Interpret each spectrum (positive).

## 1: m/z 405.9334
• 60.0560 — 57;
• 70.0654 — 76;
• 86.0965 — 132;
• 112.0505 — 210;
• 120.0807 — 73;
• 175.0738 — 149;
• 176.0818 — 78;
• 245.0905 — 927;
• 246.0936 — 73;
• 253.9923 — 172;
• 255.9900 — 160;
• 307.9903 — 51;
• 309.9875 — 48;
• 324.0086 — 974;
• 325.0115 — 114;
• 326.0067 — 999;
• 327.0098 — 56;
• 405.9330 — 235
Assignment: Small ions: 120.0807 C8H10N+, 86.0965 C5H12N+, 70.0654 C4H8N+. Observed at 2.0 min.

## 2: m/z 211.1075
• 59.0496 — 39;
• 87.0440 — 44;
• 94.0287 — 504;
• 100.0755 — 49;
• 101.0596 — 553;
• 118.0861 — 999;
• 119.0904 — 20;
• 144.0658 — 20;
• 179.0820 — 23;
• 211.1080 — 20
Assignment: Tentatively methyl 4-(1H-pyrrole-2-carbonylamino)butanoate, COC(=O)CCCNC(=O)c1ccc[nH]1 (C10H14N2O3, [M+H]+). Confidence 0.60. Observed at 2.0 min.
Peak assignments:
  87.0440 = C4H7O2+
  94.0287 = C5H4NO+
  100.0755 = C5H10NO+
  101.0596 = C5H9O2+
  118.0861 = C5H12NO2+ loss of C5H3NO
  211.1080 = C10H15N2O3+ (precursor)
Candidates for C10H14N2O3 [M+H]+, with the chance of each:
  methyl 4-(1H-pyrrole-2-carbonylamino)butanoate, COC(=O)CCCNC(=O)c1ccc[nH]1, p=60%
  other, p=40%

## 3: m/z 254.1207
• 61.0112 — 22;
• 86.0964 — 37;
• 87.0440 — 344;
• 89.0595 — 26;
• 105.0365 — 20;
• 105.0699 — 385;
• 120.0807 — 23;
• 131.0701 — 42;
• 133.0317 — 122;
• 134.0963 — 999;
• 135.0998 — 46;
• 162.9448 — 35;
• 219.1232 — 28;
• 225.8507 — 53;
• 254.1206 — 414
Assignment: Ranked ion formulas (unconfirmed): C13H20NO2S+ (79% of fragment height). If right, neutral C13H19NO2S, [M+H]+. Under C13H20NO2S+: main product ions: 134.0963 C9H12N+, 133.0317 C5H9O2S+, 105.0699 C8H9+, 87.0440 C4H7O2+. Observed at 2.1 min.

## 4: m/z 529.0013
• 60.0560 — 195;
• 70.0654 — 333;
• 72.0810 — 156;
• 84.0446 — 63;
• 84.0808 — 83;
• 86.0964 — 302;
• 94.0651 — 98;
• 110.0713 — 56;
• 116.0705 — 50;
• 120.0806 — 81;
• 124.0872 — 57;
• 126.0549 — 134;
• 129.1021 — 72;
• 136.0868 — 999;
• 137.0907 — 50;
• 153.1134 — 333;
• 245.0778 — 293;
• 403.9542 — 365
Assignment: Small ions: 120.0806 C8H10N+, 116.0705 C5H10NO2+, 94.0651 C6H8N+, 86.0964 C5H12N+, 84.0808 C5H10N+, 84.0446 C4H6NO+, 72.0810 C4H10N+, 70.0654 C4H8N+. Often a marker: 86.0964 (leucine or isoleucine immonium), 70.0654 (proline immonium); isomers are possible. Observed at 2.2 min.

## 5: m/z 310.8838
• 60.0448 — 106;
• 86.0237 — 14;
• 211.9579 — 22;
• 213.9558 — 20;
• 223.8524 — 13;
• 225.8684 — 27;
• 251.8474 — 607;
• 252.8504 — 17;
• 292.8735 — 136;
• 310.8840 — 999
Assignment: Reads as inorganic or metal-containing ion. Confidence 0.80. Observed at 2.2 min.

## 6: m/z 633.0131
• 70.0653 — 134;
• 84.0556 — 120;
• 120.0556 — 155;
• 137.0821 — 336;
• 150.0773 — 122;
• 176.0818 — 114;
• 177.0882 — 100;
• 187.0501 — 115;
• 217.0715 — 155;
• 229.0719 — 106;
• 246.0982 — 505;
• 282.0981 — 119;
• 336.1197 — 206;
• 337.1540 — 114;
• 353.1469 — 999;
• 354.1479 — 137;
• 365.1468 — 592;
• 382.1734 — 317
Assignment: Small ions: 70.0653 C4H8N+. Observed at 2.3 min.

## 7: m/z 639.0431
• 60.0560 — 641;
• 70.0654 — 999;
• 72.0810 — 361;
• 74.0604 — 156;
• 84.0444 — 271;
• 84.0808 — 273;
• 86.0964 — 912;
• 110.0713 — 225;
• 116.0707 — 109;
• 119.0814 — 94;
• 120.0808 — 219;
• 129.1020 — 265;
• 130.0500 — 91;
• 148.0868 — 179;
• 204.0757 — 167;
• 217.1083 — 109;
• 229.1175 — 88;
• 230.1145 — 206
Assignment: Small ions: 130.0500 C5H8NO3+, 120.0808 C8H10N+, 119.0814 C4H11N2O2+, 116.0707 C5H10NO2+, 86.0964 C5H12N+, 84.0808 C5H10N+, 84.0444 C4H6NO+, 74.0604 C3H8NO+, 72.0810 C4H10N+, 70.0654 C4H8N+. Often a marker: 120.0808 (phenylalanine immonium), 86.0964 (leucine or isoleucine immonium), 84.0808 (lysine or pipecolate immonium); isomers are possible. Observed at 2.3 min.

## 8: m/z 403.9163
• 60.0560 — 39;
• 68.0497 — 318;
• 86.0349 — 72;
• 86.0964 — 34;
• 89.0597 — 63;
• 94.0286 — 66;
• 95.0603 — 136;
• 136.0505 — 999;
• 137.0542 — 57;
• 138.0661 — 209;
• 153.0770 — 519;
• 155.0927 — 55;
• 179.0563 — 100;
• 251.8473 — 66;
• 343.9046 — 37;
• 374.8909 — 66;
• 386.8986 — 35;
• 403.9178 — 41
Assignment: Small ions: 95.0603 C5H7N2+, 89.0597 C4H9O2+, 68.0497 C4H6N+. Observed at 2.3 min.

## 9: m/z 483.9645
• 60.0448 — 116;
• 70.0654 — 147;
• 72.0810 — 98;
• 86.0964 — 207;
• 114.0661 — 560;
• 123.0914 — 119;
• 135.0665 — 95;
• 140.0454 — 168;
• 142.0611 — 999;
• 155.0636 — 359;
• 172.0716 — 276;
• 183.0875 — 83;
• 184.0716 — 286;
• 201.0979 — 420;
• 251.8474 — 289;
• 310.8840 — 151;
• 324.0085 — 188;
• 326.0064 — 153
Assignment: Small ions: 123.0914 C7H11N2+, 86.0964 C5H12N+, 72.0810 C4H10N+, 70.0654 C4H8N+, 60.0448 C2H6NO+. Observed at 2.3 min.

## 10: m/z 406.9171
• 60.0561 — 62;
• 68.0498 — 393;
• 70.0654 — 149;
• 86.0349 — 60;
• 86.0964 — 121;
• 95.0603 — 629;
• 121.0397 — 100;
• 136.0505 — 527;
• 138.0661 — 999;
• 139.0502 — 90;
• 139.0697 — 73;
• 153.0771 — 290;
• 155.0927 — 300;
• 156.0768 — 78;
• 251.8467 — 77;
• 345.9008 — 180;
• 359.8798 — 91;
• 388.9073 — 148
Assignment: Mass differences fit H2O to 388.9073. Small ions: 139.0502 C6H7N2O2+, 95.0603 C5H7N2+, 86.0964 C5H12N+, 70.0654 C4H8N+, 68.0498 C4H6N+. Observed at 2.3 min.

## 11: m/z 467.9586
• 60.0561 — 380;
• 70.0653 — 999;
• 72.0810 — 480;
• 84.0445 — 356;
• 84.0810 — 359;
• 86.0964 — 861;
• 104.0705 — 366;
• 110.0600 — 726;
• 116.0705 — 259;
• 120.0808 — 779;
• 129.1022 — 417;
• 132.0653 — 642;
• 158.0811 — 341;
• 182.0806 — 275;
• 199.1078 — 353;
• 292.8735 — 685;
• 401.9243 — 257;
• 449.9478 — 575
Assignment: Mass differences fit H2O to 449.9478. Small ions: 132.0653 C5H10NO3+, 120.0808 C8H10N+, 116.0705 C5H10NO2+, 104.0705 C4H10NO2+, 86.0964 C5H12N+, 84.0810 C5H10N+, 84.0445 C4H6NO+, 72.0810 C4H10N+, 70.0653 C4H8N+. Often a marker: 120.0808 (phenylalanine immonium), 86.0964 (leucine or isoleucine immonium), 84.0810 (lysine or pipecolate immonium); isomers are possible. Observed at 2.3 min.

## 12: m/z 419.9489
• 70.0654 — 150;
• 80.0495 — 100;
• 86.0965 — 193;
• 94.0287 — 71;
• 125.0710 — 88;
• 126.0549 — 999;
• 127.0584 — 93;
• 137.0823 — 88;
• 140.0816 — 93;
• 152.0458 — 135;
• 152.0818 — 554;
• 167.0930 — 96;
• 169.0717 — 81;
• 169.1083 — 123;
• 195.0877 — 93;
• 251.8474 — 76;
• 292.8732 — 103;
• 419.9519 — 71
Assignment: Small ions: 140.0816 C6H10N3O+, 86.0965 C5H12N+, 80.0495 C5H6N+, 70.0654 C4H8N+. Often a marker: 86.0965 (leucine or isoleucine immonium); isomers are possible. Observed at 2.4 min.

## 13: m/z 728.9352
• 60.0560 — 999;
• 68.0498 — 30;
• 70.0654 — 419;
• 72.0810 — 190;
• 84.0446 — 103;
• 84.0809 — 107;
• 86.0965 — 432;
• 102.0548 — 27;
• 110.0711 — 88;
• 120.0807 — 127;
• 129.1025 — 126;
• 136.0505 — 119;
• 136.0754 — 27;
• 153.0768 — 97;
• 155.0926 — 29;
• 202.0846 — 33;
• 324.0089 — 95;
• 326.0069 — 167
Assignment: Small ions: 129.1025 C6H13N2O+, 120.0807 C8H10N+, 110.0711 C5H8N3+, 86.0965 C5H12N+, 84.0809 C5H10N+, 84.0446 C4H6NO+, 72.0810 C4H10N+, 70.0654 C4H8N+. Often a marker: 86.0965 (leucine or isoleucine immonium), 70.0654 (proline immonium); isomers are possible. Observed at 2.4 min.

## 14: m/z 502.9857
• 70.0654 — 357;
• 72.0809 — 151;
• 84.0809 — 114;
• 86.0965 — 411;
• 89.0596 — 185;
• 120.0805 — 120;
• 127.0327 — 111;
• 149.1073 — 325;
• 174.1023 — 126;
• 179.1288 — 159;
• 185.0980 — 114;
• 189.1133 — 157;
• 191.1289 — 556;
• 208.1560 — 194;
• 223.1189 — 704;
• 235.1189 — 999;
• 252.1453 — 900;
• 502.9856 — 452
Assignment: Small ions: 149.1073 C9H13N2+, 120.0805 C8H10N+, 89.0596 C4H9O2+, 86.0965 C5H12N+, 84.0809 C5H10N+, 72.0809 C4H10N+, 70.0654 C4H8N+. Often a marker: 89.0596 (polyethylene glycol unit), 86.0965 (leucine or isoleucine immonium), 70.0654 (proline immonium); isomers are possible. Observed at 2.4 min.

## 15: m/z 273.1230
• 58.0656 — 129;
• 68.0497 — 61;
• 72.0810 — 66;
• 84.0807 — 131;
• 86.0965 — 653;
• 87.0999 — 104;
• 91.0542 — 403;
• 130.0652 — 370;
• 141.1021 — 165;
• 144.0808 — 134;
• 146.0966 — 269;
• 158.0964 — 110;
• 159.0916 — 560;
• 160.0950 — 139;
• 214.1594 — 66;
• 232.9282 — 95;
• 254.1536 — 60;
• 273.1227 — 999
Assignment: Best ion formula, uncertain: C15H17N2O3+. Confidence 0.60. Observed at 2.4 min.
Peak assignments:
  58.0656 = C3H8N+
  68.0497 = C4H6N+
  72.0810 = C4H10N+
  84.0807 = C5H10N+
  86.0965 = C5H12N+
  91.0542 = C7H7+
  130.0652 = C9H8N+
  141.1021 = C7H13N2O+
  144.0808 = C10H10N+
  146.0966 = C10H12N+
  158.0964 = C11H12N+
  159.0916 = C10H11N2+
  273.1227 = C15H17N2O3+ (precursor)

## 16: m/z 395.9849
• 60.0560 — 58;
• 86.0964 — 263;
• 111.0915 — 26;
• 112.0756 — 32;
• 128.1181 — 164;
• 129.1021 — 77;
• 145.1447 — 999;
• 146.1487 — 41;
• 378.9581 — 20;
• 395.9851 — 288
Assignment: Small ions: 145.1447 C6H17N4+, 86.0964 C5H12N+. Often a marker: 86.0964 (leucine or isoleucine immonium); isomers are possible. Observed at 2.4 min.

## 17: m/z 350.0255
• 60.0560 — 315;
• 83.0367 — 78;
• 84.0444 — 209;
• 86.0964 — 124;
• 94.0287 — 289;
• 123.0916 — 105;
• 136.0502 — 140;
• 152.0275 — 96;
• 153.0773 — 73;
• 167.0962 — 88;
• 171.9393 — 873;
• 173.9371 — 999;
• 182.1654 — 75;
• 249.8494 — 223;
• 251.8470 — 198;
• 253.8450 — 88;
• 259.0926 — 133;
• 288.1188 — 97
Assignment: Small ions: 123.0916 C7H11N2+, 86.0964 C5H12N+, 84.0444 C4H6NO+. Often a marker: 84.0444 (glutamate or glutamine fragment); isomers are possible. Observed at 2.4 min.

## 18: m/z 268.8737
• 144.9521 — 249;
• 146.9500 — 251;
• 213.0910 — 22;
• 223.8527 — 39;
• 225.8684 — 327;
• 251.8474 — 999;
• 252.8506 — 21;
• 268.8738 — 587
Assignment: Reads as inorganic or metal-containing ion. Confidence 0.80. Observed at 2.5 min.

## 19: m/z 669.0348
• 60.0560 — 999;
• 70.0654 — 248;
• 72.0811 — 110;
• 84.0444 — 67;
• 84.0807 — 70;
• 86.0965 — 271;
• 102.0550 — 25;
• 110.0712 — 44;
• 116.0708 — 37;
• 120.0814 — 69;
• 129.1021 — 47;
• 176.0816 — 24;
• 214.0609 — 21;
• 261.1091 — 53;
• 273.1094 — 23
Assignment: Small ions: 120.0814 C8H10N+, 86.0965 C5H12N+, 84.0807 C5H10N+, 84.0444 C4H6NO+, 72.0811 C4H10N+, 70.0654 C4H8N+. Often a marker: 86.0965 (leucine or isoleucine immonium), 70.0654 (proline immonium); isomers are possible. Observed at 2.5 min.

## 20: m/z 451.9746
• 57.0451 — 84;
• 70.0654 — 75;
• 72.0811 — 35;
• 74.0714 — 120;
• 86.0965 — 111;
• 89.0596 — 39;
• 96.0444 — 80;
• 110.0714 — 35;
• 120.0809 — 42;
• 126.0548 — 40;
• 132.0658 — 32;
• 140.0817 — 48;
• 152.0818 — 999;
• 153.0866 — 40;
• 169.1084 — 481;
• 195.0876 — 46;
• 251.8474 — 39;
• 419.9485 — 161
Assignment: Mass differences fit CH4O to 419.9485. Small ions: 86.0965 C5H12N+, 74.0714 C2H8N3+, 70.0654 C4H8N+, 57.0451 C2H5N2+. Observed at 2.5 min.

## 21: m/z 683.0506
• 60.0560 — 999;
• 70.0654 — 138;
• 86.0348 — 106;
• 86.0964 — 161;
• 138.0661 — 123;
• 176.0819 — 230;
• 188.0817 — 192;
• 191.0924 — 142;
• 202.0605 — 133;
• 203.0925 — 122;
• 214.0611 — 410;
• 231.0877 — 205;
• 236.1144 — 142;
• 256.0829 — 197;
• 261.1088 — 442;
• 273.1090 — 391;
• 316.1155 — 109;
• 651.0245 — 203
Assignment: Mass differences fit CH4O to 651.0245. Small ions: 86.0964 C5H12N+, 70.0654 C4H8N+. Often a marker: 86.0964 (leucine or isoleucine immonium); isomers are possible. Observed at 2.6 min.

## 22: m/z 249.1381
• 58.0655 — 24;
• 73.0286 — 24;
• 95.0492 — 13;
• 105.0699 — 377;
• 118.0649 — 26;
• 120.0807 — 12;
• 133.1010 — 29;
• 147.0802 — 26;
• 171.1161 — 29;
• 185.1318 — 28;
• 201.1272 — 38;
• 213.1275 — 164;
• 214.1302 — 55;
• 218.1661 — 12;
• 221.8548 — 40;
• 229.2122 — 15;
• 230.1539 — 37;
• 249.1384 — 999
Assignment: Best ion formula, uncertain: C17H17N2+. Confidence 0.60. Observed at 2.6 min.
Peak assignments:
  58.0655 = C3H8N+
  105.0699 = C8H9+
  118.0649 = C8H8N+
  133.1010 = C10H13+
  171.1161 = C13H15+ loss of C4H2N2
  249.1384 = C17H17N2+ (precursor)

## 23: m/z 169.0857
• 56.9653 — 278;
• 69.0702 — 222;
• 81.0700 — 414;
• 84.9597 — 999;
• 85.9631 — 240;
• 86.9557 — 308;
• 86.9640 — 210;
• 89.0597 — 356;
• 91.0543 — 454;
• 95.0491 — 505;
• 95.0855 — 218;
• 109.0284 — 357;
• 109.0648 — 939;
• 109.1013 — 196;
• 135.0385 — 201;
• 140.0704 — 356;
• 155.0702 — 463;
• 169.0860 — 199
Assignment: Ion formula C9H13O3+; adduct and structure open. Confidence 0.98. Observed at 2.6 min.
Peak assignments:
  69.0702 = C5H9+
  81.0700 = C6H9+ loss of C3H4O3
  89.0597 = C4H9O2+ loss of C5H4O
  91.0543 = C7H7+ loss of C2H6O3
  95.0491 = C6H7O+ loss of C3H6O2
  95.0855 = C7H11+ loss of C2H2O3
  109.0284 = C6H5O2+ loss of C3H8O
  109.0648 = C7H9O+ loss of C2H4O2
  155.0702 = C8H11O3+ loss of CH2
  169.0860 = C9H13O3+ (precursor)

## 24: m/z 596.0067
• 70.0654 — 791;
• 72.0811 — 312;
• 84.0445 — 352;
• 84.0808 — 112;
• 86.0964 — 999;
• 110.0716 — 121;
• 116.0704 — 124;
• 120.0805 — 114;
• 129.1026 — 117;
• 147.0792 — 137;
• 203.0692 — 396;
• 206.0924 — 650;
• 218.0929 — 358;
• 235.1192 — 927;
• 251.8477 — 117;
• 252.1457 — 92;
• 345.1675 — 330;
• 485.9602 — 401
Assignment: Small ions: 129.1026 C6H13N2O+, 120.0805 C8H10N+, 116.0704 C5H10NO2+, 86.0964 C5H12N+, 84.0808 C5H10N+, 84.0445 C4H6NO+, 72.0811 C4H10N+, 70.0654 C4H8N+. Often a marker: 86.0964 (leucine or isoleucine immonium), 84.0445 (glutamate or glutamine fragment), 70.0654 (proline immonium); isomers are possible. Observed at 2.7 min.

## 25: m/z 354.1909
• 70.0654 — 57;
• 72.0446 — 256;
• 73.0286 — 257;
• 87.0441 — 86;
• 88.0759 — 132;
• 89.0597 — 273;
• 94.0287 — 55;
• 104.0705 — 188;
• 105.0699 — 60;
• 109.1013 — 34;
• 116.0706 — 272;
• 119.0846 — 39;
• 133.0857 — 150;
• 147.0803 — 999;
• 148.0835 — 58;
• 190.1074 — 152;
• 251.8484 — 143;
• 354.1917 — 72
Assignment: Ranked ion formulas (unconfirmed): C18H28NO6+ (89% of fragment height). Under C18H28NO6+: fragment formulas: 190.1074 C8H16NO4+, 147.0803 C10H11O+, 133.0857 C6H13O3+, 105.0699 C8H9+, 89.0597 C4H9O2+, 87.0441 C4H7O2+, 73.0286 C3H5O2+. Observed at 2.7 min.

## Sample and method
Source given for the study: environmental samples
MS platform: Q Exactive
Preparation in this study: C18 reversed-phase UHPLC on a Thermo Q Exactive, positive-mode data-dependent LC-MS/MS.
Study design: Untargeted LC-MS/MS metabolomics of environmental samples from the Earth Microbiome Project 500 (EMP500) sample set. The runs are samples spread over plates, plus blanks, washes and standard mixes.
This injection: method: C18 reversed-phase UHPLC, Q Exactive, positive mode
Project: EMP 500 Metabolomics
